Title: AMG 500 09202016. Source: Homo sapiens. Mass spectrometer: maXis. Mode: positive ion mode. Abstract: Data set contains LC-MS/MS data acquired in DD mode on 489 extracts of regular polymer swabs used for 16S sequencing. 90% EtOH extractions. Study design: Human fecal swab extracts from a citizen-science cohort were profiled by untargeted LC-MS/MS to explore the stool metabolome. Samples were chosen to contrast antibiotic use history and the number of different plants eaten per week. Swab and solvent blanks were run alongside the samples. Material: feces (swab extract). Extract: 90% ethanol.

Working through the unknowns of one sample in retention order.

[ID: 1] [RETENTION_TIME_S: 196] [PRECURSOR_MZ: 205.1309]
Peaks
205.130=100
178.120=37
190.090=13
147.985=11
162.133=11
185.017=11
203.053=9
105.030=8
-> Ion formula probably C10H18N2NaO+. A better scan would help confirm this.

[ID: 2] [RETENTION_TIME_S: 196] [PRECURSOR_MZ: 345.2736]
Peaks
226.215=100 <C14H28NO+>
345.274=20 <C18H37N2O4+ precursor>
227.218=14
-> [M+H]+ of C18H36N2O4; probably CCCCCCCCCCCC(=O)NCCN(CCO)CC(=O)O or a near isomer. Class: Carboxylic acids and derivatives. Estimated probability 0.70.
Possible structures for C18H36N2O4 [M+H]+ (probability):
  CCCCCCCCCCCC(=O)NCCN(CCO)CC(=O)O 0.70
  other 0.30

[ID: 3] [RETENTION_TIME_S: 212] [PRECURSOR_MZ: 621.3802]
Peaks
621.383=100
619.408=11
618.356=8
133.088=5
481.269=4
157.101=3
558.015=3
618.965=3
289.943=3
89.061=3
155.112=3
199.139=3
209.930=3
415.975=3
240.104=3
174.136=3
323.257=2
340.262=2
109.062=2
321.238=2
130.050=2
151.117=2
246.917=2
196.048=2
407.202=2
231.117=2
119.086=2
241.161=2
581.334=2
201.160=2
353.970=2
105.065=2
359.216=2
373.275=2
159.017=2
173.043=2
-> No annotation.

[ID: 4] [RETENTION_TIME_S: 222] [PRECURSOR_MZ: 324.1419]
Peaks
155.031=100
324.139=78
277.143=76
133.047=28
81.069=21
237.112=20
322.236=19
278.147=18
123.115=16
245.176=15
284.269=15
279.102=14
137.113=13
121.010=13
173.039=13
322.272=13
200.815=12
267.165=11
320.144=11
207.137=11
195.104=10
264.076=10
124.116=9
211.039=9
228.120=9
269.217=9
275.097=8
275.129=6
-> Ion formula C14H23NNaO6+; adduct and structure open. A better scan would help confirm this.

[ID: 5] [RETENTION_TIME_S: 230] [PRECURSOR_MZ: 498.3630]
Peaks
199.168=100 <C12H23O2+ (*CCOC(=O)CCCCCCCCC)>
200.171=10
481.337=5 <C24H49O9+ loss of NH3>
89.059=4 <C4H9O2+ (*CCOCCO)>
133.086=3
498.363=2 <C24H52NO9+ precursor>
-> [M+NH4]+ of C24H48O9, probably CCCCCCCCCC(=O)OCCOCCOCCOCCOCCOCCOCCO. Class: Fatty Acyls. Estimated probability 0.72.
Possible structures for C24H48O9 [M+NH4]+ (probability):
  CCCCCCCCCC(=O)OCCOCCOCCOCCOCCOCCOCCO 0.72
  other 0.28

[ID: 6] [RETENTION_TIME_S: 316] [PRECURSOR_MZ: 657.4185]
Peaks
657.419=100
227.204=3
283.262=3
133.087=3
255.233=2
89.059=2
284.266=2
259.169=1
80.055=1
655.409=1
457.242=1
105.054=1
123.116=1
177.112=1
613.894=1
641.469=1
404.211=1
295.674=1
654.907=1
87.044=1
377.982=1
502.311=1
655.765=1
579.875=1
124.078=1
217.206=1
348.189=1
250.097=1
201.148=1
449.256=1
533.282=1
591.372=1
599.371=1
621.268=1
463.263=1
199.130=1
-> No annotation.

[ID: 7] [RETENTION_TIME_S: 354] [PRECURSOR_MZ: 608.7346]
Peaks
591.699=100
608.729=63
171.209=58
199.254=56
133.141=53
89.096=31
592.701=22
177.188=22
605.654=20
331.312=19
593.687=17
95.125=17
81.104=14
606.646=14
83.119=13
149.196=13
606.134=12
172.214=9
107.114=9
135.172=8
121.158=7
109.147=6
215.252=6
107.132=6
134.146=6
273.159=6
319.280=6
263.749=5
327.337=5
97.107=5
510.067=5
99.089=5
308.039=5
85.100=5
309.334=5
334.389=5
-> Unassigned.

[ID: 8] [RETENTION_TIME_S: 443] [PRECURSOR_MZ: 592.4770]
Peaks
227.199=100 <C14H27O2+>
199.168=81 <C12H23O2+>
255.231=17 <C16H31O2+>
171.137=15 <C10H19O2+>
200.171=12
228.203=10
592.475=8 <C32H66NO8+ precursor>
256.229=3
172.141=3
397.252=3
95.087=2
-> C32H66NO8+; most likely C32H62O8 as [M+NH4]+. No structure assigned. A better scan would help confirm this. Estimated probability 0.88.
Possible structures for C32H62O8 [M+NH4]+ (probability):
  CCCCCCCCCCCCCC(=O)OCCOCCOCCOCCOCCOC(=O)CCCCCCC (in silico) 0.16
  CCCCCCCCCCCC(=O)OCCOCCOCCOCCOCCOC(=O)CCCCCCCCC 0.03
  other 0.81

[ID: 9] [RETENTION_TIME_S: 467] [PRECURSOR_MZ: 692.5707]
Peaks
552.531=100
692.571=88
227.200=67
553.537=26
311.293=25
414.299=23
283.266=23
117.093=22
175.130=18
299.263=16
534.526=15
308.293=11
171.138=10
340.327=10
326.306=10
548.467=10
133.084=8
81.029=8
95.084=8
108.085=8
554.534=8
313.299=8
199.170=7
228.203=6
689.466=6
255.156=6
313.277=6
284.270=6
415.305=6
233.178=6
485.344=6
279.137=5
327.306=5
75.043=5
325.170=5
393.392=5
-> No annotation.

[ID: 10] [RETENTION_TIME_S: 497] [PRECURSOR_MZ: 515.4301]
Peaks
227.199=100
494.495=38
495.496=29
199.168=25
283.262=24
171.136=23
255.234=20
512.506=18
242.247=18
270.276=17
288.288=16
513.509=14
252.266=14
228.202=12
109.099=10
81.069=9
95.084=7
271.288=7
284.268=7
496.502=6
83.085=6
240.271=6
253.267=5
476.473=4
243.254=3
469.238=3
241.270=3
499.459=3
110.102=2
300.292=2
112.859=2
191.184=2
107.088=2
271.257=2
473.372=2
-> C30H59O6+; most likely C30H58O6 as [M+H]+. No structure assigned.

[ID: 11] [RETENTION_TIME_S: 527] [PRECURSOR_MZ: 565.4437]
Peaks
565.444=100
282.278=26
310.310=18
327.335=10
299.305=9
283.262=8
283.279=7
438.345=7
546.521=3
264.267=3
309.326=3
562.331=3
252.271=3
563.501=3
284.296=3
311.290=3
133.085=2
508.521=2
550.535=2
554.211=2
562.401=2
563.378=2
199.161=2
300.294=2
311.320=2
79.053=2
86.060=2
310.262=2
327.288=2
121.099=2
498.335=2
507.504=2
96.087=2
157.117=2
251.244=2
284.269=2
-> No annotation.

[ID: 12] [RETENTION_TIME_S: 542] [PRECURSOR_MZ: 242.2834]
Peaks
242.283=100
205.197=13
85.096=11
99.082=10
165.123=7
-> Ion formula C16H36N+; adduct and structure open.

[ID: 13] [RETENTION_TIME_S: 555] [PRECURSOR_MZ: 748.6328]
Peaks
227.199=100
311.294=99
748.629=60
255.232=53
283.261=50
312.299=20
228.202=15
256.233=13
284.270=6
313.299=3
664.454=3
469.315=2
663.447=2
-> Ranked ion formulas (unconfirmed): C48H82N3O3+ (score 0.32, explains 67%); C46H87NO4P+ (score 0.15, explains 72%).

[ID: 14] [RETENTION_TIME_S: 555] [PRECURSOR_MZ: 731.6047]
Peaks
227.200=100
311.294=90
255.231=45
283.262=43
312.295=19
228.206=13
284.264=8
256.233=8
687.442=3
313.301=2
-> Ranked ion formulas (unconfirmed): C41H84N2O6P+ (score 0.36, explains 75%).

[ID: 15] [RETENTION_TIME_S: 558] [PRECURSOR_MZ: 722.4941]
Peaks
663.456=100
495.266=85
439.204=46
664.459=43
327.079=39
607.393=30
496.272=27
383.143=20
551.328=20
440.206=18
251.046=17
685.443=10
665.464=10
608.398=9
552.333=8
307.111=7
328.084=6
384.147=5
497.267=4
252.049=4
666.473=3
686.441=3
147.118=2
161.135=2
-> Ion formula probably C44H69NO5P+.

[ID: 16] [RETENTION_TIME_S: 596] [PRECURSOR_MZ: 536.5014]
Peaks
536.502=100 <C34H66NO3+ precursor>
490.498=14 <C33H64NO+ loss of CH2O2>
282.278=8 <C18H36NO+>
196.203=7
242.211=6 <C14H28NO2+>
491.499=6
224.200=5 <C14H26NO+>
472.479=3
382.370=3
81.068=2
123.114=2
336.365=2
283.276=2
222.183=2 <C14H24NO+>
299.309=2
492.502=2
362.343=2
196.162=2
311.295=2
246.216=2
518.496=1
170.192=1
225.202=1
295.310=1
383.371=1
243.221=1
265.245=1
156.151=1
255.241=1
95.080=1
83.088=1
494.526=1
533.373=1
300.293=1
492.535=1
220.206=1 <C15H26N+>
-> Ion formula probably C34H66NO3+. Estimated probability 0.53.
